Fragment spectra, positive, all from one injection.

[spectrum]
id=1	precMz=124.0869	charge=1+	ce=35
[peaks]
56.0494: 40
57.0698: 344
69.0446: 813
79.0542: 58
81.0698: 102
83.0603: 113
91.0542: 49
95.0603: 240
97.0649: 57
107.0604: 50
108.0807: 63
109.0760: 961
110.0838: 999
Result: Composition C6H10N3+; not identified further. RT = 1.0 min

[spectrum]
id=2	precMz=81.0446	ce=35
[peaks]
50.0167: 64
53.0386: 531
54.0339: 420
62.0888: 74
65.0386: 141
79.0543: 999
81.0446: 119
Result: Composition C4H5N2+; not identified further. This scan alone may not settle the call. The spectrum may be mixed. RT = 1.0 min

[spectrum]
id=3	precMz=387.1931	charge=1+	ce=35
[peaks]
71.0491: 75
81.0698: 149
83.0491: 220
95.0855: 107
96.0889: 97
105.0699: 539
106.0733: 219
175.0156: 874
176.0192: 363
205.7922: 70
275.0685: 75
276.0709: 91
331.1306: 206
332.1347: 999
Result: Losses from the precursor: C4H8 to 331.1306. Fragments with one fitting formula: 105.0699 C8H9+, 95.0855 C7H11+, 83.0491 C5H7O+, 81.0698 C6H9+, 71.0491 C4H7O+. RT = 1.0 min

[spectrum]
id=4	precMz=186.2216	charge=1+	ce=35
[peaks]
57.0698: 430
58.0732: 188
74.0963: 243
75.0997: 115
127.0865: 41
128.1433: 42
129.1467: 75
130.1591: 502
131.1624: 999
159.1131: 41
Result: Composition C12H28N+; not identified further. Some main peaks are unassigned, so the spectrum may be mixed. RT = 1.1 min

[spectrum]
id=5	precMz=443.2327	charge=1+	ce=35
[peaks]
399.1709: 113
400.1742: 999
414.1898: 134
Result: Best ion formula, uncertain: C28H31N2O3+. RT = 1.1 min

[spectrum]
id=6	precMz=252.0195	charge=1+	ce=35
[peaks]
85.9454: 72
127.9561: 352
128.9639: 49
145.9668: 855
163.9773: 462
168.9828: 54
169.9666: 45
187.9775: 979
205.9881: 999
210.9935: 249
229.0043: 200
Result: Reads as inorganic or metal-containing ion. Confidence 0.80. RT = 1.1 min

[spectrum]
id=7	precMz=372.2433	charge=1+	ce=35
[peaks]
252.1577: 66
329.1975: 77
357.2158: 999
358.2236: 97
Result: Composition C25H30N3+; not identified further. Some main peaks are unassigned, so the spectrum may be mixed. RT = 1.1 min

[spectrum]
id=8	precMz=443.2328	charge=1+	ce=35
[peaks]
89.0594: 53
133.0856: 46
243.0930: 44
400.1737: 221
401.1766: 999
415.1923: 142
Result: Best ion formula, uncertain: C28H31N2O3+. Some main peaks are unassigned, so the spectrum may be mixed. RT = 1.1 min

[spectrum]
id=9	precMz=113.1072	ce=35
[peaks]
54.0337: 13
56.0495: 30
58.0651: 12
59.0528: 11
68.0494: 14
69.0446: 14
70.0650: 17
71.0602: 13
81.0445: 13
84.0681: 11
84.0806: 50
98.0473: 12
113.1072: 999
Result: [M+H]+ of C6H12N2, probably 1,4-Diazabicyclo[2.2.2]octane, C1CN2CCN1CC2. Class: Diazinanes. Confidence 0.77. RT = 1.1 min.
Candidates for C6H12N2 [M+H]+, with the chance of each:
1,4-Diazabicyclo[2.2.2]octane, C1CN2CCN1CC2 77%
something else 23%
Peak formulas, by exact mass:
m/z 113.1072 precursor
m/z 84.0806 C5H10N+ loss of CH3N
m/z 71.0602 C3H7N2+ loss of C3H6
m/z 70.0650 C4H8N+ loss of C2H5N
m/z 69.0446 C3H5N2+ loss of C3H8
m/z 68.0494 C4H6N+ loss of C2H7N
m/z 58.0651 C3H8N+ loss of C3H5N
m/z 56.0495 C3H6N+ loss of C3H7N
m/z 54.0337 C3H4N+ loss of C3H9N

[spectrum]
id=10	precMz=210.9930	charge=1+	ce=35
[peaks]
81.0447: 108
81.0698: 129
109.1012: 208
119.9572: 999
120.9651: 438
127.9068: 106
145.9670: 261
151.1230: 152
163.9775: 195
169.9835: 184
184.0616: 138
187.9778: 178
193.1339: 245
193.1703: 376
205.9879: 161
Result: Reads as inorganic or metal-containing ion. Confidence 0.80. RT = 1.2 min

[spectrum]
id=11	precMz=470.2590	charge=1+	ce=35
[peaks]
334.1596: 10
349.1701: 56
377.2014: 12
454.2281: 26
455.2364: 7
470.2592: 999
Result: [M]+ of C33H32N3; a weak lead is victoria blue B, CN(C)c1ccc(C(=C2C=CC(=[N+](C)C)C=C2)c2ccc(Nc3ccccc3)c3ccccc23)cc1 or something close to it. Confidence 0.51. RT = 1.2 min.
Candidates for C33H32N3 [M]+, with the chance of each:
victoria blue B, CN(C)c1ccc(C(=C2C=CC(=[N+](C)C)C=C2)c2ccc(Nc3ccccc3)c3ccccc23)cc1 34%
something else 66%
Peak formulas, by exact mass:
m/z 470.2592 precursor
m/z 455.2364 C32H29N3+•
m/z 454.2281 C32H28N3+ loss of CH4
m/z 377.2014 C27H25N2+ loss of C6H7N
m/z 349.1701 C25H21N2+ loss of C8H11N
m/z 334.1596 C25H20N+ loss of C8H12N2

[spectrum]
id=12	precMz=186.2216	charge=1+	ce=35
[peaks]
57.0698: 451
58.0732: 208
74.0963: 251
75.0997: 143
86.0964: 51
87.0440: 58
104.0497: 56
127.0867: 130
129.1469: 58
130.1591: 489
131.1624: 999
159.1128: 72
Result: Composition C12H28N+; not identified further. Some main peaks are unassigned, so the spectrum may be mixed. RT = 1.2 min

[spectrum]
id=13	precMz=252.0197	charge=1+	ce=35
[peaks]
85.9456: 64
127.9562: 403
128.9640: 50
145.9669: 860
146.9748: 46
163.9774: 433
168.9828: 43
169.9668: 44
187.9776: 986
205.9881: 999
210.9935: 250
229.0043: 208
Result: Reads as inorganic or metal-containing ion. Confidence 0.80. RT = 1.2 min

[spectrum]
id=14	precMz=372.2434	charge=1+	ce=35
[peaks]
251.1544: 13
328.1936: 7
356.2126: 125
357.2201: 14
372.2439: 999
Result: [M]+ of C25H30N3, probably Gentian violet cation, CN(C)c1ccc(C(=C2C=CC(=[N+](C)C)C=C2)c2ccc(N(C)C)cc2)cc1. Class: Benzene and substituted derivatives. Confidence 0.89. RT = 1.2 min.
Candidates, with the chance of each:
Gentian violet cation, CN(C)c1ccc(C(=C2C=CC(=[N+](C)C)C=C2)c2ccc(N(C)C)cc2)cc1 as [M]+ 89%
methylrosaniline, CN(C)c1ccc(C(O)(c2ccc(N(C)C)cc2)c2ccc(N(C)C)cc2)cc1 as [M+H-H2O]+ 4%
something else 7%
Peak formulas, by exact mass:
m/z 372.2439 precursor
m/z 357.2201 C24H27N3+•
m/z 356.2126 C24H26N3+ loss of CH4
m/z 251.1544 C17H19N2+ loss of C8H11N

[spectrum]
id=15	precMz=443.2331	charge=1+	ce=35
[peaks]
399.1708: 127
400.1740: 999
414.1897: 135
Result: Best ion formula, uncertain: C28H31N2O3+. Some main peaks are unassigned, so the spectrum may be mixed. RT = 1.2 min

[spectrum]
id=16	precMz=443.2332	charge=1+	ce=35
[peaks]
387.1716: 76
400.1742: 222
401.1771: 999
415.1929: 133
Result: Best ion formula, uncertain: C28H31N2O3+. Some main peaks are unassigned, so the spectrum may be mixed. RT = 1.2 min

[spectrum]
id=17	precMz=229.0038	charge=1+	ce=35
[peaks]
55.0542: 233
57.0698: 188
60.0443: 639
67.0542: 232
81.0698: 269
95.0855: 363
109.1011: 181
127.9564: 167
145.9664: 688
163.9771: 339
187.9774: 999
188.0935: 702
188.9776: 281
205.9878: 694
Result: Reads as inorganic or metal-containing ion. This scan alone may not settle the call. Confidence 0.78. RT = 1.2 min

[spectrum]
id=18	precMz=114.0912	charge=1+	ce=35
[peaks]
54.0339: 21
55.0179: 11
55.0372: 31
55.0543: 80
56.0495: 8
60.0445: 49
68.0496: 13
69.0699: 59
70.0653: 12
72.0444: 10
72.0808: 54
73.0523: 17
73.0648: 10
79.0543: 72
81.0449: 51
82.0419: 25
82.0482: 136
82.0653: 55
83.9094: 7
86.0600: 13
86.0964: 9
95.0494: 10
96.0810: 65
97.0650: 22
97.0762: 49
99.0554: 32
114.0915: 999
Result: Likely formula C6H11NO ([M+H]+, ion C6H12NO+). Confidence 0.82. RT = 1.2 min.
Candidates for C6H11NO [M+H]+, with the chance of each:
3-iminohexan-2-one, CCCC(=N)C(C)=O 9%
Caprolactam, OC1=NCCCCC1 4%
(NE)-N-hex-5-en-2-ylidenehydroxylamine, C=CCCC(C)=NO 4%
Cyclohexanone oxime, ON=C1CCCCC1 3%
something else 80%
Peak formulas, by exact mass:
m/z 114.0915 precursor
m/z 97.0650 C6H9O+ loss of NH3
m/z 96.0810 C6H10N+ loss of H2O
m/z 86.0964 C5H12N+ loss of CO
m/z 86.0600 C4H8NO+ loss of C2H4
m/z 82.0653 C5H8N+ loss of CH4O
m/z 79.0543 C6H7+ loss of H2O + NH3
m/z 73.0648 C4H9O+ loss of C2H3N
m/z 72.0808 C4H10N+ loss of C2H2O
m/z 72.0444 C3H6NO+ loss of C3H6
m/z 70.0653 C4H8N+ loss of C2H4O
m/z 69.0699 C5H9+ loss of CH3NO
m/z 68.0496 C4H6N+ loss of C2H6O
m/z 60.0445 C2H6NO+ loss of C4H6
m/z 56.0495 C3H6N+ loss of C3H6O
m/z 55.0543 C4H7+ loss of C2H5NO
m/z 55.0179 C3H3O+ loss of C3H9N
m/z 54.0339 C3H4N+ loss of C3H8O

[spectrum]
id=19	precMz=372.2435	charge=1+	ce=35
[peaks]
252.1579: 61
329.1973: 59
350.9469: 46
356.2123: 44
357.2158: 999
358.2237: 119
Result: Composition C25H30N3+; not identified further. Some main peaks are unassigned, so the spectrum may be mixed. RT = 1.2 min

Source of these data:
Organism: Homo sapiens
Acquired on: Thermo Orbitrap Fusion Lumos Tribrid
Study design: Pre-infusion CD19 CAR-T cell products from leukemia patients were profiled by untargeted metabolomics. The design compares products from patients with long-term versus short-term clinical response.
Sample: method: HILIC positive mode; material: pre-infusion CD19 CAR-T cells; clinical group: leukemia; sample source: CAR-T cells; outcome: Long term responders
Data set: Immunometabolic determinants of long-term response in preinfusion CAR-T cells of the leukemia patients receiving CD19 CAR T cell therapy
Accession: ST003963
